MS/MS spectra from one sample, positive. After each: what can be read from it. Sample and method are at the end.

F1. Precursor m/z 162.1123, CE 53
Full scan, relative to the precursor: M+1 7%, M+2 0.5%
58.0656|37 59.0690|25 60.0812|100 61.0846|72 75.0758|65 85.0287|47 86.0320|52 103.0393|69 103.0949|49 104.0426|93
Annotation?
Ion formula C7H16NO3+; adduct and structure open. Some main peaks are unassigned, so the spectrum may be mixed. It comes off at 11.0 min.

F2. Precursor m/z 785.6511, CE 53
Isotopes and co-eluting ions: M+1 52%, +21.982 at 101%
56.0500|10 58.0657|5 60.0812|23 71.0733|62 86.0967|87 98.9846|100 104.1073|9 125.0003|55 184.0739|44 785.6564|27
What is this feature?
Likely the lipid SM 40:2;O2 (C45H90N2O6P, [M]+). It comes off at 8.8 min.
Peak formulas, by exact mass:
785.6564 precursor
184.0739 C5H15NO4P+
125.0003 C2H6O4P+
104.1073 C5H14NO+
98.9846 H4O4P+
86.0967 C5H12N+
60.0812 C3H10N+
58.0657 C3H8N+
56.0500 C3H6N+

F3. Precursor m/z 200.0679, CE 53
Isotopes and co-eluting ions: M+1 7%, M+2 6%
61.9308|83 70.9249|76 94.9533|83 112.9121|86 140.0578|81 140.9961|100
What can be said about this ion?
Ion formula C7H15KNO3+; adduct and structure open. This ion alone may not settle the call. Some main peaks are unassigned, so the spectrum may be mixed. It comes off at 11.0 min.

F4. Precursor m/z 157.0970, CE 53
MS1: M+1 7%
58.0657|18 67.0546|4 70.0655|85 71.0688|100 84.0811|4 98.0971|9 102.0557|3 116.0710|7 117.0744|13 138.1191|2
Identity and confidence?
Ion formula C7H13N2O2+; adduct and structure open. Some main peaks are unassigned, so the spectrum may be mixed. It comes off at 11.0 min.

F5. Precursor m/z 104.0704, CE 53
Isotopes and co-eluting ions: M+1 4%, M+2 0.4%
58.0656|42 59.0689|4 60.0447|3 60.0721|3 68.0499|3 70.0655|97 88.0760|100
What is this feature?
C4H10NO2+; most likely C4H9NO2 as [M+H]+. No structure assigned. It comes off at 10.4 min.

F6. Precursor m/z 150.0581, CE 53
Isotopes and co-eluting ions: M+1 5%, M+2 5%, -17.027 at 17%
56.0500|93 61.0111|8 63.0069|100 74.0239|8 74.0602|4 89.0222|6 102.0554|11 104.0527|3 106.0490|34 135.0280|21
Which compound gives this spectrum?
Ion formula C5H12NO2S+; adduct and structure open. Some main peaks are unassigned, so the spectrum may be mixed. It comes off at 9.2 min.

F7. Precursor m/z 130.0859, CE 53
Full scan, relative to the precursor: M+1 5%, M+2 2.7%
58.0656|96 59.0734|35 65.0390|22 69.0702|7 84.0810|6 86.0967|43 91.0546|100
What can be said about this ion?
Ion formula C6H12NO2+; adduct and structure open. It comes off at 10.1 min.
Peak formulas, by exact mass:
86.0967 C5H12N+
84.0810 C5H10N+
69.0702 C5H9+
65.0390 C5H5+
58.0656 C3H8N+

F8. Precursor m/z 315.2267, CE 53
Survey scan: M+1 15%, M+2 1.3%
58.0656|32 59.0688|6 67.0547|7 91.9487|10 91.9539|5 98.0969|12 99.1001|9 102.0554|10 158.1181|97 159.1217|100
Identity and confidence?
The ion at 158.1181 would be the monomer if this is a proton-bound dimer. It comes off at 9.8 min.

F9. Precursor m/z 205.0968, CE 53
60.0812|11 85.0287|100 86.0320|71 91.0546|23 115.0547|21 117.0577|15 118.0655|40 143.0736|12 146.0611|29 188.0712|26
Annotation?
Likely Tryptophan, NC(Cc1c[nH]c2ccccc12)C(=O)O (C11H12N2O2, [M+H]+). The spectrum may be mixed. It comes off at 8.9 min.
Peak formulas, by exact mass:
188.0712 C11H10NO2+
146.0611 C9H8NO+
143.0736 C10H9N+•
118.0655 C8H8N+ (*c1c[nH]c2ccccc12)
117.0577 C8H7N+•
115.0547 C9H7+
91.0546 C7H7+
85.0287 C4H5O2+
Possible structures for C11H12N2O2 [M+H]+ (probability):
Tryptophan, NC(Cc1c[nH]c2ccccc12)C(=O)O (84%)
other (16%)

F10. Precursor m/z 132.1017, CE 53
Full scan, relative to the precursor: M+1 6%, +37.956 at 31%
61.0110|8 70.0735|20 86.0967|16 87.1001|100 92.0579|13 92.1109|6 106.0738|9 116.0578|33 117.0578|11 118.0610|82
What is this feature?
C6H14NO2+; most likely C6H13NO2 as [M+H]+. No structure assigned. Some main peaks are unassigned, so the spectrum may be mixed. It comes off at 9.0 min.

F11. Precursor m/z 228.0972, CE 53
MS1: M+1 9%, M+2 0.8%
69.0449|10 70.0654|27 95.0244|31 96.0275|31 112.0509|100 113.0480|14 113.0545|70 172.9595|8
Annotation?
[M+H]+ of C9H13N3O4; best candidate, uncertain: Deoxycytidine, N=c1ccn(C2CC(O)C(CO)O2)c(O)n1. It comes off at 8.8 min.
Peak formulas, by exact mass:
112.0509 C4H6N3O+
95.0244 C4H3N2O+
70.0654 C4H8N+
69.0449 C3H5N2+
Possible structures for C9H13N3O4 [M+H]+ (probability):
Deoxycytidine, N=c1ccn(C2CC(O)C(CO)O2)c(O)n1 (58%)
Pentopyranine-C, N=c1ccn(C2OCC(O)CC2O)c(O)n1 (4%)
CC1OC(n2ccc(N)nc2=O)C(O)C1O (4%)
other (34%)

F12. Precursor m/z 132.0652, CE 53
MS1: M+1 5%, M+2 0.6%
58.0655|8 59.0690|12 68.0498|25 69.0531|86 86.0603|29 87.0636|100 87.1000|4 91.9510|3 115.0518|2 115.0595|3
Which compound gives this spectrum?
Ion formula C5H10NO3+; adduct and structure open. It comes off at 11.2 min.

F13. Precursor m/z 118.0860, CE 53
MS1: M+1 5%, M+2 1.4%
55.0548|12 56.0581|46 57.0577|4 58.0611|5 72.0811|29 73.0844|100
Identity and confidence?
Ion formula C5H12NO2+; adduct and structure open. Some main peaks are unassigned, so the spectrum may be mixed. It comes off at 9.6 min.

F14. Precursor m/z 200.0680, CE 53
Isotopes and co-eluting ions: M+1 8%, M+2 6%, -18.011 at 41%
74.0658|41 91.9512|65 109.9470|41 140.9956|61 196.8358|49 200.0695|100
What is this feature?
Ion formula C7H15KNO3+; adduct and structure open. This ion alone may not settle the call. Some main peaks are unassigned, so the spectrum may be mixed. It comes off at 10.7 min.

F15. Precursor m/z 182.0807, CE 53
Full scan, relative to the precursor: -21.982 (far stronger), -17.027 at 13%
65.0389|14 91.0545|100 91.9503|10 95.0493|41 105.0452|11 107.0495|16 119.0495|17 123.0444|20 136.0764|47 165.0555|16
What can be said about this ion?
Likely Tyrosine, NC(Cc1ccc(O)cc1)C(=O)O (C9H11NO3, [M+H]+). Class: Carboxylic acids and derivatives. It comes off at 10.3 min.
Peak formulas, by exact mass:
165.0555 C9H9O3+
136.0764 C8H10NO+ tyrosine immonium
123.0444 C7H7O2+
119.0495 C8H7O+
107.0495 C7H7O+ hydroxybenzyl
95.0493 C6H7O+ (*c1ccc(O)cc1)
91.0545 C7H7+ benzyl/tropylium
65.0389 C5H5+
Possible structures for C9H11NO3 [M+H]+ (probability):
Tyrosine, NC(Cc1ccc(O)cc1)C(=O)O (88%)
other (12%)

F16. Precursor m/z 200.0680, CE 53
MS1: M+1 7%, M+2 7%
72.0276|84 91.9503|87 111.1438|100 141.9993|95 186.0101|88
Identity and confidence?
Ion formula C7H15KNO3+; adduct and structure open. This ion alone may not settle the call. Some main peaks are unassigned, so the spectrum may be mixed. It comes off at 10.7 min.

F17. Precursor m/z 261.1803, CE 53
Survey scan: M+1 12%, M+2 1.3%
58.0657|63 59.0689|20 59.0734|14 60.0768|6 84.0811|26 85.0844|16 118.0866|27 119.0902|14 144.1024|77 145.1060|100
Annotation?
No confident match or formula. It comes off at 10.1 min.

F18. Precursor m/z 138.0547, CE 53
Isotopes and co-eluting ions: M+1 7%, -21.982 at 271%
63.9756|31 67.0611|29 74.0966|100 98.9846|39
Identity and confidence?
Ion formula C7H8NO2+; adduct and structure open. Some main peaks are unassigned, so the spectrum may be mixed. It comes off at 10.5 min.

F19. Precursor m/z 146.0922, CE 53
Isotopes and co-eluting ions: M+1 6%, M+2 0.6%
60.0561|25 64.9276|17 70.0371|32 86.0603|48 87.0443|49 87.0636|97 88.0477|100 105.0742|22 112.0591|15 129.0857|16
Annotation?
C5H12N3O2+; most likely C5H11N3O2 as [M+H]+. No structure assigned. Some main peaks are unassigned, so the spectrum may be mixed. It comes off at 9.4 min.

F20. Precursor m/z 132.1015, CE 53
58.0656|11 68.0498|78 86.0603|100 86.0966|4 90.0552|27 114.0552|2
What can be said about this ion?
C6H14NO2+; most likely C6H13NO2 as [M+H]+. No structure assigned. The spectrum may be mixed. It comes off at 11.3 min.
Peak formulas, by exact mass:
90.0552 C3H8NO2+
86.0966 C5H12N+
86.0603 C4H8NO+
68.0498 C4H6N+
58.0656 C3H8N+

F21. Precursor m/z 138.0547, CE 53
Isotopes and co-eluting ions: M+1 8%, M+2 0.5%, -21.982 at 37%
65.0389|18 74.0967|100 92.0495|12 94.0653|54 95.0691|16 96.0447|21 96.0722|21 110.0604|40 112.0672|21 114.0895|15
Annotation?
Ion formula C7H8NO2+; adduct and structure open. Some main peaks are unassigned, so the spectrum may be mixed. It comes off at 10.2 min.

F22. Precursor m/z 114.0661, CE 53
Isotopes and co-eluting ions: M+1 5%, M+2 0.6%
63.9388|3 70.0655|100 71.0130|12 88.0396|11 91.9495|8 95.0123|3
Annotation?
C4H8N3O+; most likely C4H7N3O as [M+H]+. No structure assigned. It comes off at 8.7 min.

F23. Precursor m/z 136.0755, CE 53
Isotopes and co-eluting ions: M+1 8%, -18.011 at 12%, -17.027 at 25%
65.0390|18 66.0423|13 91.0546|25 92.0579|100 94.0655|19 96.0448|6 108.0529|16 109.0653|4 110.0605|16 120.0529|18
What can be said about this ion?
Ion formula C8H10NO+; adduct and structure open. Some main peaks are unassigned, so the spectrum may be mixed. It comes off at 10.1 min.

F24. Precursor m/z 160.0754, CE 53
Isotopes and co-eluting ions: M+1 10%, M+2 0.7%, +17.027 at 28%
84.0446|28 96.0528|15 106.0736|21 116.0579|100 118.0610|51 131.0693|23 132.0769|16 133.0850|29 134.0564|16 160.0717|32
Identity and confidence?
Ion formula probably C10H10NO+. A better scan would help confirm this. Some main peaks are unassigned, so the spectrum may be mixed. It comes off at 9.5 min.

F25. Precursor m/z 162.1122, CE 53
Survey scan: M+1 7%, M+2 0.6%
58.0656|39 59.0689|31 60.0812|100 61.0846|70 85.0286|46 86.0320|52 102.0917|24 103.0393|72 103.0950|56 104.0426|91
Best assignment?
Ion formula C7H16NO3+; adduct and structure open. Some main peaks are unassigned, so the spectrum may be mixed. It comes off at 10.7 min.

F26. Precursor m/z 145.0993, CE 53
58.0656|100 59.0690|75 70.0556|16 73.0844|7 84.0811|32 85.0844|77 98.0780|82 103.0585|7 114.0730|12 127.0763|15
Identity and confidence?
No confident match or formula. The spectrum may be mixed. It comes off at 10.1 min.

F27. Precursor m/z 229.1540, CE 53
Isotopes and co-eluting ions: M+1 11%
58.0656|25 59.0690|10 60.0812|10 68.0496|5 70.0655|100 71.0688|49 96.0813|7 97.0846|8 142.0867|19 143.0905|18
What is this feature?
Likely Tmap, CC(C(=O)N1CCCC1C(=O)[O-])[N+](C)(C)C (C11H21N2O3, [M]+). Class: Carboxylic acids and derivatives. It comes off at 10.9 min.
Peak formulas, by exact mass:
142.0867 C7H12NO2+
96.0813 C6H10N+
70.0655 C4H8N+ pyrrolinium (proline/pyrrolidine immonium)
68.0496 C4H6N+
60.0812 C3H10N+ protonated trimethylamine
58.0656 C3H8N+
Possible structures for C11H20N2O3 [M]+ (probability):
Tmap, CC(C(=O)N1CCCC1C(=O)[O-])[N+](C)(C)C (75%)
other (25%)

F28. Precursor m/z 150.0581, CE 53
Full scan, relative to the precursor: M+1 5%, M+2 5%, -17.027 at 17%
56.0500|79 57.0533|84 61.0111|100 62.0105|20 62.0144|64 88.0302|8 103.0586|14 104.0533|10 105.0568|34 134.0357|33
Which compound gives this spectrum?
Likely Methionine, CSCCC(N)C(=O)O (C5H11NO2S, [M+H]+). Class: Carboxylic acids and derivatives. It comes off at 9.2 min.
Peak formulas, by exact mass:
104.0533 C4H10NS+
61.0111 C2H5S+
56.0500 C3H6N+
Possible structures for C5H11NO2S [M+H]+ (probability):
Methionine, CSCCC(N)C(=O)O (85%)
other (15%)

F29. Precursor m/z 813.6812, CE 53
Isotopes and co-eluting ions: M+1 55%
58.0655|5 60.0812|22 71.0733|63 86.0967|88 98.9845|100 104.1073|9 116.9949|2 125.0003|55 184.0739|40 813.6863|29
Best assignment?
[M+H]+ of SM 42:2;O2, C47H93N2O6P. A better scan would help confirm this. It comes off at 8.8 min.
Peak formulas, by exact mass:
813.6863 precursor
184.0739 C5H15NO4P+
125.0003 C2H6O4P+
104.1073 C5H14NO+
98.9845 H4O4P+
86.0967 C5H12N+
60.0812 C3H10N+
58.0655 C3H8N+

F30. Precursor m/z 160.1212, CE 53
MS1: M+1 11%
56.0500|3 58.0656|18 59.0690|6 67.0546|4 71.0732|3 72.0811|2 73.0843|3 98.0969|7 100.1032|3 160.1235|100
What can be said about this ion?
Unknown. It comes off at 9.8 min.

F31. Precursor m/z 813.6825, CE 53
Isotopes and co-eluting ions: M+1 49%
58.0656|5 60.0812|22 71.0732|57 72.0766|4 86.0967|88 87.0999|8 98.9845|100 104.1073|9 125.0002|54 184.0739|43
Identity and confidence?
[M+H]+ of SM 42:2;O2, C47H93N2O6P. A better scan would help confirm this. It comes off at 8.8 min.
Peak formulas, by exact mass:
184.0739 C5H15NO4P+
125.0002 C2H6O4P+
104.1073 C5H14NO+
98.9845 H4O4P+
86.0967 C5H12N+
60.0812 C3H10N+
58.0656 C3H8N+

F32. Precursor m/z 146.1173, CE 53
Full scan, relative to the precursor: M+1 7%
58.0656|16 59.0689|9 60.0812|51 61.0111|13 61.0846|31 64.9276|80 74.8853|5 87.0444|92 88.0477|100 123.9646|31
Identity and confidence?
Ion formula C7H16NO2+; adduct and structure open. Some main peaks are unassigned, so the spectrum may be mixed. It comes off at 8.8 min.

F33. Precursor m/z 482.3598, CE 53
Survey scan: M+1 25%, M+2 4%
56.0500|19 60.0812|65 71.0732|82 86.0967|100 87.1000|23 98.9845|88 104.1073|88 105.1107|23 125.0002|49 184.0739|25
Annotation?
C24H53NO6P+; most likely C24H52NO6P as [M+H]+. No structure assigned. Class: Glycerophospholipids. It comes off at 9.4 min.
Peak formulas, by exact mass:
184.0739 C5H15NO4P+
125.0002 C2H6O4P+
104.1073 C5H14NO+
98.9845 H4O4P+
86.0967 C5H12N+
60.0812 C3H10N+
56.0500 C3H6N+

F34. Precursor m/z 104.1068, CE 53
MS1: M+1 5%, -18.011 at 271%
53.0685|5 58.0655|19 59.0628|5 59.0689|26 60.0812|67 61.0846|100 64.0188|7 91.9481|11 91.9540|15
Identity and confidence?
Likely Choline, C[N+](C)(C)CCO (C5H14NO, [M]+). Some main peaks are unassigned, so the spectrum may be mixed. It comes off at 8.8 min.

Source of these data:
Species: Rattus norvegicus
MS platform: Thermo Q Exactive Orbitrap
Sample: health: chronic social isolation (depression model); material: serum; treatment: fluoxetine; time: 3 weeks treatment; dose: 15 mg/kg/day; chromatography: HILIC; SeQuant ZIC-HILIC (150 x 2.1mm,5um)
Title: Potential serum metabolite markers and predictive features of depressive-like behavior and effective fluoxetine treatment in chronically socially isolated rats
